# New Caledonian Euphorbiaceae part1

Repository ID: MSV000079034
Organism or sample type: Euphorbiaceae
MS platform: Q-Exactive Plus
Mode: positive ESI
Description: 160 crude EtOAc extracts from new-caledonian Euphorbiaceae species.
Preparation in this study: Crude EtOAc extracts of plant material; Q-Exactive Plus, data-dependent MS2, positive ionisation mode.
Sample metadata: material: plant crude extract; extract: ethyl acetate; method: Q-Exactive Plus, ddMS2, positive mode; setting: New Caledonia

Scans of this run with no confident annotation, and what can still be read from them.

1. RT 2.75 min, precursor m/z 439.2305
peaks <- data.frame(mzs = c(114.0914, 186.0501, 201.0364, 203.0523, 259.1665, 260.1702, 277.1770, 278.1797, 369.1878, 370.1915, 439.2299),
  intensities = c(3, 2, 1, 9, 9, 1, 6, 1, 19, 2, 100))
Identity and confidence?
Small ions: 114.0914 C6H12NO+. No confident formula. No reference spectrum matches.

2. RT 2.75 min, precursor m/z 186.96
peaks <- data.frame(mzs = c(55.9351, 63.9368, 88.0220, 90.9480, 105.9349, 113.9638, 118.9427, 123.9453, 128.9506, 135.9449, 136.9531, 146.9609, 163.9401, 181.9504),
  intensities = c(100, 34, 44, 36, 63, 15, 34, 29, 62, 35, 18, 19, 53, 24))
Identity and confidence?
Likely inorganic or metal-containing ion. (p = 0.80)

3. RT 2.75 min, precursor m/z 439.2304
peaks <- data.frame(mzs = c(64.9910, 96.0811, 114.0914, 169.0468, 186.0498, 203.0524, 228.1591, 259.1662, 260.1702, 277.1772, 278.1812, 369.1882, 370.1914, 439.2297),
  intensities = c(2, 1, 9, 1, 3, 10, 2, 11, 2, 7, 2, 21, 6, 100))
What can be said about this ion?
Small ions: 114.0914 C6H12NO+. No confident formula. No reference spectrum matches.

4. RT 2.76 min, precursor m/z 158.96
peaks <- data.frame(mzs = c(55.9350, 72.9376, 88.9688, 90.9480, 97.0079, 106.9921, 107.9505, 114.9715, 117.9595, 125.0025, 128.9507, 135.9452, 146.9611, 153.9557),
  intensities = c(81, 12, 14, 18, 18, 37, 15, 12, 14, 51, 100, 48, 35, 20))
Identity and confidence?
Likely inorganic or metal-containing ion. (p = 0.80)

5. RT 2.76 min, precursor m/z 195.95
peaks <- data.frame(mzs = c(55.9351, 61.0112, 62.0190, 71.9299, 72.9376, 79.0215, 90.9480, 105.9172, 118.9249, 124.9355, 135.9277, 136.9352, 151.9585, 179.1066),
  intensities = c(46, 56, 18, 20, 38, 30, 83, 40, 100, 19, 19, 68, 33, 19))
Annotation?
Likely inorganic or metal-containing ion. (p = 0.80)

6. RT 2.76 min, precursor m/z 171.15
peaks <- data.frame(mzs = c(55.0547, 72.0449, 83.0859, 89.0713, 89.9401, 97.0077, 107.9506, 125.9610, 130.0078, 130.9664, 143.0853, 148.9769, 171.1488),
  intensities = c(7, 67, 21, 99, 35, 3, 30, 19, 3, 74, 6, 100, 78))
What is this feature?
Small ions: 89.0713 C3H9N2O+, 83.0859 C6H11+, 72.0449 C3H6NO+, 55.0547 C4H7+. No confident formula. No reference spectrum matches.

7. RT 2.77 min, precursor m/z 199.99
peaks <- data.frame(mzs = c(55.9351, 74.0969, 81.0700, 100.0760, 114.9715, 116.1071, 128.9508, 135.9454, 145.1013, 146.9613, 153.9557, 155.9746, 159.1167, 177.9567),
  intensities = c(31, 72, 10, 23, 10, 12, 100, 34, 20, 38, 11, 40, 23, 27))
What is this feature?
Likely iron adduct ion: FeC4H13O3Cl+. (p = 0.94)

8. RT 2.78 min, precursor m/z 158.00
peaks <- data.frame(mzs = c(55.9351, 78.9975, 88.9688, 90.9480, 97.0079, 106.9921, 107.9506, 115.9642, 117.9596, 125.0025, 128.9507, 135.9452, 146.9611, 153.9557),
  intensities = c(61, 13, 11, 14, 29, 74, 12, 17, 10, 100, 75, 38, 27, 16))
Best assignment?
Likely inorganic or metal-containing ion. (p = 0.80)

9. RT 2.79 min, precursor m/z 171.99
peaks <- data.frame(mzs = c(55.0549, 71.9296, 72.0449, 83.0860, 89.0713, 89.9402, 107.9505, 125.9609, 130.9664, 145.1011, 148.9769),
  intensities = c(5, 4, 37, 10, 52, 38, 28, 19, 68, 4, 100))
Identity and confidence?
Likely inorganic or metal-containing ion. (p = 0.80)

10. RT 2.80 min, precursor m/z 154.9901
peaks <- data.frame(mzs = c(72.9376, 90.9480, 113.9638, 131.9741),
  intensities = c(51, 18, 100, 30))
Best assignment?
Likely inorganic or metal-containing ion. (p = 0.80)

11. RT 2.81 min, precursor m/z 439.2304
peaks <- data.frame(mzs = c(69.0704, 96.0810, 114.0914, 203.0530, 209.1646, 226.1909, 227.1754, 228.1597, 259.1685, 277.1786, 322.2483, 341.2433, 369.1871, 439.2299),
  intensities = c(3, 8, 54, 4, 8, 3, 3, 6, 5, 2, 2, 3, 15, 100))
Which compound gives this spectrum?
Small ions: 114.0914 C6H12NO+, 96.0810 C6H10N+, 69.0704 C5H9+. No confident formula. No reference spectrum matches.

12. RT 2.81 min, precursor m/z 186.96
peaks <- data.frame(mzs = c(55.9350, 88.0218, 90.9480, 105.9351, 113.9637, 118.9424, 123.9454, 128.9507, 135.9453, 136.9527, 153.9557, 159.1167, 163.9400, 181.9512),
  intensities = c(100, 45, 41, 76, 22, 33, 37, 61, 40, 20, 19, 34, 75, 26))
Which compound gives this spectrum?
Likely inorganic or metal-containing ion. (p = 0.80)

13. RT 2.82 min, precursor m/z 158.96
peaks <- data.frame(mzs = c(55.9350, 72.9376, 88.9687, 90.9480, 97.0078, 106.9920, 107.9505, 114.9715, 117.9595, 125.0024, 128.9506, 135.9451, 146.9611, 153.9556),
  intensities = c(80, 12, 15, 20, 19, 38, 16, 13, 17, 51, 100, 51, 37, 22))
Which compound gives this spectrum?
Likely inorganic or metal-containing ion. (p = 0.80)

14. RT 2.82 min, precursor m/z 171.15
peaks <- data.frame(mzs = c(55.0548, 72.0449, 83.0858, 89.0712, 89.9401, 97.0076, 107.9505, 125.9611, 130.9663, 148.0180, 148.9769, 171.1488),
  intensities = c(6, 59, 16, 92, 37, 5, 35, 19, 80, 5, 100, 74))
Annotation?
Small ions: 89.0712 C3H9N2O+, 83.0858 C6H11+, 72.0449 C3H6NO+, 55.0548 C4H7+. No confident formula. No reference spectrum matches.

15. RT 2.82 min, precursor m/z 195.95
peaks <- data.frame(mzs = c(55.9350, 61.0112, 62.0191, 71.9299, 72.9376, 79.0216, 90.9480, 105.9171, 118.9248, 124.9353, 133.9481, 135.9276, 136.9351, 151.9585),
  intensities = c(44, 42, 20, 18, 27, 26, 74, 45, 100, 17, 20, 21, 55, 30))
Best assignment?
Likely iron adduct ion: FeC4H4N4S+. This scan alone may not settle the call. (p = 0.95)

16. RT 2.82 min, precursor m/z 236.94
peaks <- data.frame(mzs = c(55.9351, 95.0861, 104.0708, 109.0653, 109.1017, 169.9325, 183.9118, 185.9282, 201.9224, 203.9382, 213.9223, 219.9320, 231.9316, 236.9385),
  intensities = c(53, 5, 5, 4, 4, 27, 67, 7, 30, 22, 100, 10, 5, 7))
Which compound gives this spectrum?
Likely inorganic or metal-containing ion. (p = 0.80)

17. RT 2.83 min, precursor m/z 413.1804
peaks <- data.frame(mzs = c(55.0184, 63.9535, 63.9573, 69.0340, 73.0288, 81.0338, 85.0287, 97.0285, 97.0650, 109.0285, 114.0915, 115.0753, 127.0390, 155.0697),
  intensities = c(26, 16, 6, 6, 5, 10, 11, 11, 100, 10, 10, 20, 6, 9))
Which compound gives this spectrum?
Small ions: 127.0390 C6H7O3+, 115.0753 C6H11O2+, 114.0915 C6H12NO+, 109.0285 C6H5O2+, 97.0650 C6H9O+, 97.0285 C5H5O2+, 85.0287 C4H5O2+, 81.0338 C5H5O+, 73.0288 C3H5O2+, 69.0340 C4H5O+, 55.0184 C3H3O+. No confident formula. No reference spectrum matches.

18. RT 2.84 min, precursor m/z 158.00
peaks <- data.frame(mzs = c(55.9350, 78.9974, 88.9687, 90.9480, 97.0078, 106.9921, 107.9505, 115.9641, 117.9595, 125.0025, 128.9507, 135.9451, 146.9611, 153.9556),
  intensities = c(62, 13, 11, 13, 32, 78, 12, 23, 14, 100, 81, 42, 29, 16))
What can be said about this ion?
Likely inorganic or metal-containing ion. (p = 0.80)

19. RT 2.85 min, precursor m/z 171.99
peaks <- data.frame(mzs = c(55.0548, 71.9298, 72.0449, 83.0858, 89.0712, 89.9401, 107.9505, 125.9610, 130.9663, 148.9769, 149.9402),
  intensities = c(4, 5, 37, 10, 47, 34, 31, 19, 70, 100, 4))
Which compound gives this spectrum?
Likely inorganic or metal-containing ion. (p = 0.80)

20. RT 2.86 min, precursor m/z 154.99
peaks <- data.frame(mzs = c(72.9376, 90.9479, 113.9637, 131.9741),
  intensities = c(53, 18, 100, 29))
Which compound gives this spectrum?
Likely inorganic or metal-containing ion. (p = 0.80)

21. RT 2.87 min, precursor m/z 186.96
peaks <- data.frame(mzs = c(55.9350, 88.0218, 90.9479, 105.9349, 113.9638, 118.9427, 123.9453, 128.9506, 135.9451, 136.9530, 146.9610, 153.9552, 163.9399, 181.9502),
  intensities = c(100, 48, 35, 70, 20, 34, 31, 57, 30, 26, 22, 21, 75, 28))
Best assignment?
Likely inorganic or metal-containing ion. (p = 0.80)

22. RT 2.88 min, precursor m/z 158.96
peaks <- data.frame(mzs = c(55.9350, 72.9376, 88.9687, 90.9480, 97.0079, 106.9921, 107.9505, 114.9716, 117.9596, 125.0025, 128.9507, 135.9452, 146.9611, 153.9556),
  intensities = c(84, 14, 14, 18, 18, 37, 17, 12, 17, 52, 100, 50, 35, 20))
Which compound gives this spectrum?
Likely inorganic or metal-containing ion. (p = 0.80)

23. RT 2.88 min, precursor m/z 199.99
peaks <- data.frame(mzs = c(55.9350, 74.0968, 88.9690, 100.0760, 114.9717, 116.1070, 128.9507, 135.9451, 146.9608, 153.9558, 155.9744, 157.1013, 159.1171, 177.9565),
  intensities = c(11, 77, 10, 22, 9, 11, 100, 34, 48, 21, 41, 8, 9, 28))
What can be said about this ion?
Likely iron adduct ion: FeC4H13O3Cl+. (p = 0.94)

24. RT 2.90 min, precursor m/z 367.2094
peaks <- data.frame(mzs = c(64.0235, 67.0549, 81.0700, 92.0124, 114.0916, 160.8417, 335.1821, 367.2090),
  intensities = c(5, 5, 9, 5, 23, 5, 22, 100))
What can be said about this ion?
Small ions: 114.0916 C6H12NO+, 81.0700 C6H9+. No confident formula. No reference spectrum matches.

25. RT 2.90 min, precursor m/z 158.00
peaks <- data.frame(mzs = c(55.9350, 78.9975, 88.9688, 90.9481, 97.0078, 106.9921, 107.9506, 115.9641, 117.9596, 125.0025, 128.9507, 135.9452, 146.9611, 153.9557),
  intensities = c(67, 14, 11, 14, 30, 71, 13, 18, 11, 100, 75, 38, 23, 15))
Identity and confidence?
Likely inorganic or metal-containing ion. (p = 0.80)

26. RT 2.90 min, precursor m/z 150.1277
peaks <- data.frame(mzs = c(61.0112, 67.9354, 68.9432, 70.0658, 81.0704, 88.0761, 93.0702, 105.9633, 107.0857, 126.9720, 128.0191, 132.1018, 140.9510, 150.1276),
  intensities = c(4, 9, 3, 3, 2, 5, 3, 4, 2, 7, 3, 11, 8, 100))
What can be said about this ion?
Small ions: 107.0857 C8H11+, 93.0702 C7H9+, 81.0704 C6H9+, 70.0658 C4H8N+. Possible markers: 70.0658 (proline immonium). No confident formula. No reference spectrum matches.

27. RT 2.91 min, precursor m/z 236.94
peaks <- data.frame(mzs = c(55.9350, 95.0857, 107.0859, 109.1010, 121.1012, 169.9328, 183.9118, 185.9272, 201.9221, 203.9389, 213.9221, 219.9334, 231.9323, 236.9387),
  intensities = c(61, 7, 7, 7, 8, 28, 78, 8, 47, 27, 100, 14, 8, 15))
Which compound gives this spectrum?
Likely inorganic or metal-containing ion. (p = 0.80)

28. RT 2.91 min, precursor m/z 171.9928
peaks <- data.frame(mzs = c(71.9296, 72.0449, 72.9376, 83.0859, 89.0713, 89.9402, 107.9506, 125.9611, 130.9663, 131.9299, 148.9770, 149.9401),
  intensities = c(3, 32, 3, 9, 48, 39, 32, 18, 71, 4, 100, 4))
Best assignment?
Likely inorganic or metal-containing ion. (p = 0.80)

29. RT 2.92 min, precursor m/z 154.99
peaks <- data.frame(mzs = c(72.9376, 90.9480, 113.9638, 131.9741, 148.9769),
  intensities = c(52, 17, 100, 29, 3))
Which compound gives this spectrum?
Likely inorganic or metal-containing ion. (p = 0.80)
